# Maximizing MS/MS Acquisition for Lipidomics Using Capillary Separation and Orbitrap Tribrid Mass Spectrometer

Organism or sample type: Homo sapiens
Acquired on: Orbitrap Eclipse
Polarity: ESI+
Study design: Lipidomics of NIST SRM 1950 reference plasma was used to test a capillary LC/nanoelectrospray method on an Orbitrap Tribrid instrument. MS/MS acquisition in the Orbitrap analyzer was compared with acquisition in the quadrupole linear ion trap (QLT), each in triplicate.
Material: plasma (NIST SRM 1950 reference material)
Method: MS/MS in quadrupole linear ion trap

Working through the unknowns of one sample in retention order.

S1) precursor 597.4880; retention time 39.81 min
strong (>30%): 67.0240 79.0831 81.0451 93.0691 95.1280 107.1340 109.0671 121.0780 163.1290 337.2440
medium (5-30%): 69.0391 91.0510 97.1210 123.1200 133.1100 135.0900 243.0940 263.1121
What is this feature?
Ion formula probably C39H65O4+. Some main peaks are unassigned, so the spectrum may be mixed.

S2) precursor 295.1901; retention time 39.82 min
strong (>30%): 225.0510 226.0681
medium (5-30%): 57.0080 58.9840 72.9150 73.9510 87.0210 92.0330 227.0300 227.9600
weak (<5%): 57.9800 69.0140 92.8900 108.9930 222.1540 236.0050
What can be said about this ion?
Ion formula probably C17H27O4+. This scan alone may not settle the call. Some main peaks are unassigned, so the spectrum may be mixed.

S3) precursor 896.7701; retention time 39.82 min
strong (>30%): 597.5810 [C38H77O4+] 599.5950 [C38H79O4+] 601.5690 [C44H73+]
medium (5-30%): 93.0601 95.1281 97.1111 107.0701 [C4H11O3+] 109.1370 121.0340 135.1380 149.1431 163.1120 [C11H15O+] 243.2121 261.2300 263.2600 265.2591 337.2451 339.3040 [C25H39+]
Which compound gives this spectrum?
Ion formula probably C57H102NO6+.

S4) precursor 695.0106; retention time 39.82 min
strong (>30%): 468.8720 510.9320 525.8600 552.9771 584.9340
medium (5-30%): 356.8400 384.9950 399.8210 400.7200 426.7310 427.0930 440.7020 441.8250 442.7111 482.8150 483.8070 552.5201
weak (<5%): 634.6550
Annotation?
Reads as inorganic or metal-containing ion.

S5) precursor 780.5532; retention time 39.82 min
strong (>30%): 146.9641 184.0291 575.6121 [C40H79O+] 597.5161 721.4830
medium (5-30%): 85.9940 507.4110 509.4171 521.5120 523.5200 535.5020
weak (<5%): 71.0790 81.0560 123.1311 239.1821 465.2590 495.5260 537.4370
Best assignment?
Probably PC 34:2, C42H80NO8P, as [M+Na]+. Another ion of the same compound would help confirm this.

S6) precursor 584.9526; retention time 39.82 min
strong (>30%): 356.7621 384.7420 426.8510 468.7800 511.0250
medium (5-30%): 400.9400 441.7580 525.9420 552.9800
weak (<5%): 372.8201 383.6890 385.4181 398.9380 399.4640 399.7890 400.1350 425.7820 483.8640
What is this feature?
Reads as inorganic or metal-containing ion.

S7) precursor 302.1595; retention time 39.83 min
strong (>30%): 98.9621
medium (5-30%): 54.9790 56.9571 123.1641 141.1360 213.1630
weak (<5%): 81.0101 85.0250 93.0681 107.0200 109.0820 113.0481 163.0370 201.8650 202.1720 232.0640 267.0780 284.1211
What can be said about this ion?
Composition C14H24NO6+; not identified further. This scan alone may not settle the call. Some main peaks are unassigned, so the spectrum may be mixed.

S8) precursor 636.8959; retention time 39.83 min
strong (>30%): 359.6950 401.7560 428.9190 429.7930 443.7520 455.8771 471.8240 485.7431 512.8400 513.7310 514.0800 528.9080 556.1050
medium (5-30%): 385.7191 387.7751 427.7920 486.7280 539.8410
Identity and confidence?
Reads as inorganic or metal-containing ion.

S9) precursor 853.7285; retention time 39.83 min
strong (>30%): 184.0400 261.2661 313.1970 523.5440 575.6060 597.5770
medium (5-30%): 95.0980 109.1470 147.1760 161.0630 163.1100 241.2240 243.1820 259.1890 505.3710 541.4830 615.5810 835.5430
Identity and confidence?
Ion formula probably C55H97O6+.

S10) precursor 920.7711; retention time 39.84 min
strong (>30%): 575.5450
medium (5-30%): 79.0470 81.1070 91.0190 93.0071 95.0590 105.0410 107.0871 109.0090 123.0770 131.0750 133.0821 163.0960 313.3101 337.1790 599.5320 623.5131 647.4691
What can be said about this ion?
Ion formula probably C59H102NO6+.

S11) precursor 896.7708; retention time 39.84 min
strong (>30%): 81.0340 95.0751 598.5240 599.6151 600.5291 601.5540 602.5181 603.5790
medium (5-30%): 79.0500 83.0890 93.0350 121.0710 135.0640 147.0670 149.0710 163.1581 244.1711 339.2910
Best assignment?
Composition C57H102NO6+; not identified further.

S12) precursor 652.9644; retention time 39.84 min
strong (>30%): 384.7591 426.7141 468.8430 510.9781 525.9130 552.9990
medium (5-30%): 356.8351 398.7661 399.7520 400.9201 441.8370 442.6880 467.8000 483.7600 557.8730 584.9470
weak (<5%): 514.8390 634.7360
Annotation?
Reads as inorganic or metal-containing ion.

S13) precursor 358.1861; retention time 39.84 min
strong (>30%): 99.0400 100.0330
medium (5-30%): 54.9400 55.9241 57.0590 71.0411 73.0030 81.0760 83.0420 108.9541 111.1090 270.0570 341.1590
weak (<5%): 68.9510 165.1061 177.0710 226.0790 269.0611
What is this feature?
Ion formula probably C17H28NO7+. Some main peaks are unassigned, so the spectrum may be mixed.

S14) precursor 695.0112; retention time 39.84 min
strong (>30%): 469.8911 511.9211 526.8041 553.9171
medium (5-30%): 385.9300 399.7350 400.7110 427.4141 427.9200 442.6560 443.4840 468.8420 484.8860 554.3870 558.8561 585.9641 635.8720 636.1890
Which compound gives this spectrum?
Reads as inorganic or metal-containing ion.

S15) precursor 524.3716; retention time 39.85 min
strong (>30%): 184.0871 [C13H12O+•]
medium (5-30%): 506.4380
weak (<5%): 71.0940 86.1190 95.0690 96.9820 258.2480 358.6730 359.2010
Annotation?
Ion formula probably C26H55NO7P+. Likely class: Glycerophospholipids.

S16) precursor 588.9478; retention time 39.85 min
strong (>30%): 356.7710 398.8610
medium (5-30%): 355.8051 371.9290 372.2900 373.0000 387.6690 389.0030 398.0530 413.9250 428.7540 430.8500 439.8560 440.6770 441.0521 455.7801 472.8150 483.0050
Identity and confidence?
Reads as inorganic or metal-containing ion.

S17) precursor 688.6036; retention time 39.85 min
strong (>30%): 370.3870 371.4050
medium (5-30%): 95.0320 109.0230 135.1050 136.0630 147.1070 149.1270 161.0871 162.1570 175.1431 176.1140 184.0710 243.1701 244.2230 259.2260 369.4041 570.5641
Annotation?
Composition C47H78NO2+; not identified further. This scan alone may not settle the call. Some main peaks are unassigned, so the spectrum may be mixed.

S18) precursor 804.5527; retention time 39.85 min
strong (>30%): 621.5590 [C43H73O2+] 745.6260
medium (5-30%): 86.0950 146.9120 184.0810 551.4370 599.4650
weak (<5%): 70.9960 184.9420 298.9070 313.2180 355.1360 533.5341 607.4731 621.1530 663.3990
Which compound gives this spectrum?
Ion formula probably C46H79NO8P+.

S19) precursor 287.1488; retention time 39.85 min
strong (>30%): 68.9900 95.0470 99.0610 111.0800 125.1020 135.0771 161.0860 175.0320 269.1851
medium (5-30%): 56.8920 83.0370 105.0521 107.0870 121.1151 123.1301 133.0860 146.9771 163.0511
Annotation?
Unassigned.

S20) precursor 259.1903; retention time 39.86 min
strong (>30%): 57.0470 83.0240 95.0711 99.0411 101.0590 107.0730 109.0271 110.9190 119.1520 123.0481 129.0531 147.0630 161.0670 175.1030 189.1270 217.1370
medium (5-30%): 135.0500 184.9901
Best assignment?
Ion formula probably C14H27O4+. Some main peaks are unassigned, so the spectrum may be mixed.

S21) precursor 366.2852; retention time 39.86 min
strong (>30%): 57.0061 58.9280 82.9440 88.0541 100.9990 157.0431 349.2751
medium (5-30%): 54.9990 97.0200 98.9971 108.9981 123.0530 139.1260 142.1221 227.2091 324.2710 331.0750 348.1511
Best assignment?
Not annotated.

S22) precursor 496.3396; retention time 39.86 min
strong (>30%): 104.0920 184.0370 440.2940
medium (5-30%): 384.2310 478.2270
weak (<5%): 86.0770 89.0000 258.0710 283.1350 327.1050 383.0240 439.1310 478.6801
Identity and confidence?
Ion formula probably C24H51NO7P+. This scan alone may not settle the call.

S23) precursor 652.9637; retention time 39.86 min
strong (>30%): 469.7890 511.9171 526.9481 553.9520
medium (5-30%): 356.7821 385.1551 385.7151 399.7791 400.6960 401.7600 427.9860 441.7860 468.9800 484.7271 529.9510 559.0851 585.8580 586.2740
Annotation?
Reads as inorganic or metal-containing ion.

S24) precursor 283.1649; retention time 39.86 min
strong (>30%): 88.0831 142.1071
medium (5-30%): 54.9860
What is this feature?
Ion formula probably C14H23N2O4+. This scan alone may not settle the call. Some main peaks are unassigned, so the spectrum may be mixed.

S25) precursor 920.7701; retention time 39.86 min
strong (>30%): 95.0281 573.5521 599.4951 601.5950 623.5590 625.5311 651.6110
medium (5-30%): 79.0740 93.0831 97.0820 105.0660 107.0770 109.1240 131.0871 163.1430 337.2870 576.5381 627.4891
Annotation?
Composition C59H102NO6+; not identified further.
